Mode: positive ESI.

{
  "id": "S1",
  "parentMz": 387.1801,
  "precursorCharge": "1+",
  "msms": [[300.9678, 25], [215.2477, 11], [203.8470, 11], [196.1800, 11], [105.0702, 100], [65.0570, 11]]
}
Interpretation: Ion C22H27O6+, likely [M+H]+ of C22H26O6; structure open. This scan alone may not settle the call. Confidence 0.76. Elutes at 0.4 min. CE 40.
Fragment ions: m/z 105.0702 C8H9+
Structure candidates for C22H26O6 [M+H]+, most likely first: Cc1ccc(C2OC3COC(c4ccc(C)cc4)OC3C(C(O)CO)O2)cc1 0.40; something else 0.60

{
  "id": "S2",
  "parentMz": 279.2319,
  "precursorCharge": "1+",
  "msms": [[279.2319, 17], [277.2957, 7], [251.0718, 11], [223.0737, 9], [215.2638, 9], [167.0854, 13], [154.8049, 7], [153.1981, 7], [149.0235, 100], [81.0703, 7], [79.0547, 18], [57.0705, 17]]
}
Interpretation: Composition C18H31O2+; not identified further. This scan alone may not settle the call. Some main peaks are unassigned, so the spectrum may be mixed. The spectrum may be mixed. Elutes at 0.4 min. CE 40.

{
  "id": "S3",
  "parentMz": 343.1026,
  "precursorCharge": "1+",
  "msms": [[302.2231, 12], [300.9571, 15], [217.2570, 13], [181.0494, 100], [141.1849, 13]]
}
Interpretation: Best ion formula, uncertain: C15H19O9+. This scan alone may not settle the call. Confidence 0.87. Elutes at 0.4 min. CE 40.
Fragment ions: m/z 181.0494 C9H9O4+

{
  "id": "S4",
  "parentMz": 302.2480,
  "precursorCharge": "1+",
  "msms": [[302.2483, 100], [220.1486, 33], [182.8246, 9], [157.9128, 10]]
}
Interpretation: Best ion formula, uncertain: C20H32NO+. Elutes at 0.5 min. CE 40.

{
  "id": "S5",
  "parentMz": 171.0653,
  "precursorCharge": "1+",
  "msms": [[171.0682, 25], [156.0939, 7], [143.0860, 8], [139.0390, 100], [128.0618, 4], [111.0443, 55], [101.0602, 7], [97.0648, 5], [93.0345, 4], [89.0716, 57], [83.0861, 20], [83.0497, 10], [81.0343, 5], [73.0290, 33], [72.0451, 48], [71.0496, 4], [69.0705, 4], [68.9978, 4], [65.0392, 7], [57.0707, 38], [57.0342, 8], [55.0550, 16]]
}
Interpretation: Ion C8H11O4+, likely [M+H]+ of C8H10O4; structure open. Confidence 0.84. The spectrum may be mixed. Elutes at 0.5 min. CE 40.
Fragment ions: m/z 55.0550 C4H7+; m/z 57.0342 C3H5O+; m/z 57.0707 C4H9+; m/z 65.0392 C5H5+; m/z 69.0705 C5H9+; m/z 71.0496 C4H7O+; m/z 73.0290 C3H5O2+ loss of C5H6O2; m/z 81.0343 C5H5O+ loss of C3H6O3; m/z 83.0497 C5H7O+ loss of C3H4O3; m/z 83.0861 C6H11+ loss of C2O4; m/z 93.0345 C6H5O+ loss of C2H6O3; m/z 97.0648 C6H9O+ loss of C2H2O3; m/z 101.0602 C5H9O2+ loss of C3H2O2; m/z 111.0443 C6H7O2+ loss of C2H4O2; m/z 139.0390 C7H7O3+ loss of CH4O

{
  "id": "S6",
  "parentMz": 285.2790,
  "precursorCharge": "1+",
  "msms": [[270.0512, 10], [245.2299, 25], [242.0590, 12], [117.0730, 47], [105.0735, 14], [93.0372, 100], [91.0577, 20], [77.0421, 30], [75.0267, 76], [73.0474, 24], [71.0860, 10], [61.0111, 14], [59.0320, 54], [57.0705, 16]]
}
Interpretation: Best ion formula, uncertain: C18H37O2+. This spectrum alone may not be enough to confirm it. Some main peaks are unassigned, so the spectrum may be mixed. The spectrum may be mixed. Elutes at 0.5 min. CE 40.

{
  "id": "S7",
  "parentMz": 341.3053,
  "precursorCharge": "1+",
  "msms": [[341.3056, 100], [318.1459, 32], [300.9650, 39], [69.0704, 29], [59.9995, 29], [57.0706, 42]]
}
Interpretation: Composition C21H41O3+; not identified further. Elutes at 0.5 min. CE 40.

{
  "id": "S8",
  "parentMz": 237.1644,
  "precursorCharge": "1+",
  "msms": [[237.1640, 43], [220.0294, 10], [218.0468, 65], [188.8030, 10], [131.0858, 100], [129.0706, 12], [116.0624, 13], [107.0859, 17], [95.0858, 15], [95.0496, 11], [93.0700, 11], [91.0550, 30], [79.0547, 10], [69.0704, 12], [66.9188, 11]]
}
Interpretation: By mass alone: 131.0858 C10H11+, 129.0706 C10H9+, 107.0859 C8H11+, 93.0700 C7H9+, 91.0550 C7H7+, 79.0547 C6H7+. The spectrum may be mixed. Elutes at 0.5 min. CE 40.

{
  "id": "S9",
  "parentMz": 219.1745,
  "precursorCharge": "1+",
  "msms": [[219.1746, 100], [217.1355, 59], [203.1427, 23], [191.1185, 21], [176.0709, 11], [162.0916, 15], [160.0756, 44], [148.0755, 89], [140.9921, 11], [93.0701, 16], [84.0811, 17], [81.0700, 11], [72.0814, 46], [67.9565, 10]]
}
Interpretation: By mass alone: 93.0701 C7H9+, 81.0700 C6H9+. The spectrum may be mixed. Elutes at 0.5 min. CE 40.

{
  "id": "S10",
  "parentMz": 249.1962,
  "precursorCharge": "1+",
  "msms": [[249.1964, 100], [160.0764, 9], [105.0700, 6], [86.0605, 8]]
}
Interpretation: Best ion formula, uncertain: C15H25N2O+. This scan alone may not settle the call. Confidence 0.75. The spectrum may be mixed. Elutes at 0.5 min. CE 40.
Fragment ions: m/z 86.0605 C4H8NO+; m/z 105.0700 C8H9+; m/z 249.1964 precursor

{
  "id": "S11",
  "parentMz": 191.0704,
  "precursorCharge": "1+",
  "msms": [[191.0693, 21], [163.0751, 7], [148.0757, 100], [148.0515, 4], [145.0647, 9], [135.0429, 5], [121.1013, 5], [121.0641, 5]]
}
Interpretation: Best ion formula, uncertain: C11H11O3+. Another ion of the same compound would help confirm this. The spectrum may be mixed. Elutes at 0.5 min. CE 40.

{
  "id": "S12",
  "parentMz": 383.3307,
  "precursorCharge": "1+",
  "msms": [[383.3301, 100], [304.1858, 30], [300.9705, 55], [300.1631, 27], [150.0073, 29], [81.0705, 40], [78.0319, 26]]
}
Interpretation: Best ion formula, uncertain: C27H43O+. This scan alone may not settle the call. Some main peaks are unassigned, so the spectrum may be mixed. Elutes at 0.5 min. CE 40.

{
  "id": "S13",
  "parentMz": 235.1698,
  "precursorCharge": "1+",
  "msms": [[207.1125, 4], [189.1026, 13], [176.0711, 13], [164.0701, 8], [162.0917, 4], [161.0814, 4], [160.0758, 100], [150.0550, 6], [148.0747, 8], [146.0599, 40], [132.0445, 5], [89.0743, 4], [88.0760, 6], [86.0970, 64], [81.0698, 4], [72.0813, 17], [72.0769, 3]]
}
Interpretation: By mass alone: 86.0970 C5H12N+, 72.0813 C4H10N+. The spectrum may be mixed. Elutes at 0.5 min. CE 40.

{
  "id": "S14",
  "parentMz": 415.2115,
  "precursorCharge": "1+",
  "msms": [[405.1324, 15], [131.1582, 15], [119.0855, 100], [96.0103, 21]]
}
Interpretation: Best ion formula, uncertain: C24H31O6+. Confidence 0.76. Elutes at 0.5 min. CE 40.
Fragment ions: m/z 119.0855 C9H11+
Structure candidates, most likely first: Schizandrin, COc1cc2c(c(OC)c1OC)-c1c(cc(OC)c(OC)c1OC)CC(C)(O)C(C)C2 as [M+H-H2O]+ 0.30; Dimethyldibenzylidene sorbitol, Cc1ccc(C2OC3COC(c4ccc(C)c(C)c4)OC3C(C(O)CO)O2)cc1C as [M+H]+ 0.09; CCc1ccc(C2OC3COC(c4ccc(CC)cc4)OC3C(C(O)CO)O2)cc1 as [M+H]+ 0.04; something else 0.57

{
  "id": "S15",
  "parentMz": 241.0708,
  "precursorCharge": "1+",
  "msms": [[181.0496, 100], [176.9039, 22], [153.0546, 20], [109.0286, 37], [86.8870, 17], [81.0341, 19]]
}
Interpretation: Best ion formula, uncertain: C11H13O6+. Confidence 0.78. The spectrum may be mixed. Elutes at 0.5 min. CE 40.
Fragment ions: m/z 81.0341 C5H5O+; m/z 109.0286 C6H5O2+; m/z 153.0546 C8H9O3+ loss of C3H4O3; m/z 181.0496 C9H9O4+ loss of C2H4O2

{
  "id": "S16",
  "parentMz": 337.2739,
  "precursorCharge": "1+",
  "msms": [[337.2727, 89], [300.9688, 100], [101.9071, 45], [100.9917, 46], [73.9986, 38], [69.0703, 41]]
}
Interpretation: Best ion formula, uncertain: C21H37O3+. This scan alone may not settle the call. Some main peaks are unassigned, so the spectrum may be mixed. Elutes at 0.5 min. CE 40.

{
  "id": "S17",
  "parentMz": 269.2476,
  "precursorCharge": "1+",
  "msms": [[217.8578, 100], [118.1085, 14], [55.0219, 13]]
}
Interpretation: Best ion formula, uncertain: C17H33O2+. Some main peaks are unassigned, so the spectrum may be mixed. The spectrum may be mixed. Elutes at 0.5 min. CE 40.

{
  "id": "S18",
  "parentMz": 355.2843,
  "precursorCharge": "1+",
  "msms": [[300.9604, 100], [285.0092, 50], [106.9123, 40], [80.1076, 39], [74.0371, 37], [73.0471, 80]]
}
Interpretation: Best ion formula, uncertain: C21H39O4+. This scan alone may not settle the call. Some main peaks are unassigned, so the spectrum may be mixed. Elutes at 0.5 min. CE 40.

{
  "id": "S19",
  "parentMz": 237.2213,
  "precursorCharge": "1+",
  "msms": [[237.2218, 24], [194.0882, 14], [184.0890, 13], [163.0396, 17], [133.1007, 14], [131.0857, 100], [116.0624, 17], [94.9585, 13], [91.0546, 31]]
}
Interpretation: Best ion formula, uncertain: C16H29O+. This scan alone may not settle the call. The spectrum may be mixed. Elutes at 0.5 min. CE 40.

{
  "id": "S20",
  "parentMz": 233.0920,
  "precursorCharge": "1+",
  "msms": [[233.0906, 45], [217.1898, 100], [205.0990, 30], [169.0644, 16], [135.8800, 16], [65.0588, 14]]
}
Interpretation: Composition C12H13N2O3+; not identified further. This scan alone may not settle the call. The spectrum may be mixed. Elutes at 0.5 min. CE 40.

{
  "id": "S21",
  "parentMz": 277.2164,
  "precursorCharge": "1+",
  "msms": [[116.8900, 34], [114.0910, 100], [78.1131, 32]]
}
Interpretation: Reads as inorganic or metal-containing ion. This scan alone may not settle the call. Confidence 0.78. The spectrum may be mixed. Elutes at 0.5 min. CE 40.

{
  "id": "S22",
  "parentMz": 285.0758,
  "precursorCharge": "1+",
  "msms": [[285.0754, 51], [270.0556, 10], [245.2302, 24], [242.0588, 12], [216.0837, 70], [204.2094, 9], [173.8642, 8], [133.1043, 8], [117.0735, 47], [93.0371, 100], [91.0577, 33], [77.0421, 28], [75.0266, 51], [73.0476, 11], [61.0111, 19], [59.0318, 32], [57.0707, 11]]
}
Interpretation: Composition C16H13O5+; not identified further. This scan alone may not settle the call. Some main peaks are unassigned, so the spectrum may be mixed. The spectrum may be mixed. Elutes at 0.5 min. CE 40.

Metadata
Sample origin: Triticum aestivum
Acquired on: Thermo Q Exactive HF-X Orbitrap
Sample metadata: extract: 80% methanol; material: grain; method: positive polarity, C18; strain: Zhengmai 7698; chromatography: Reversed phase; Thermo Hypersil GOLD C18 (100 x 2.1mm, 1.9um); cultivar: ZM7698
Data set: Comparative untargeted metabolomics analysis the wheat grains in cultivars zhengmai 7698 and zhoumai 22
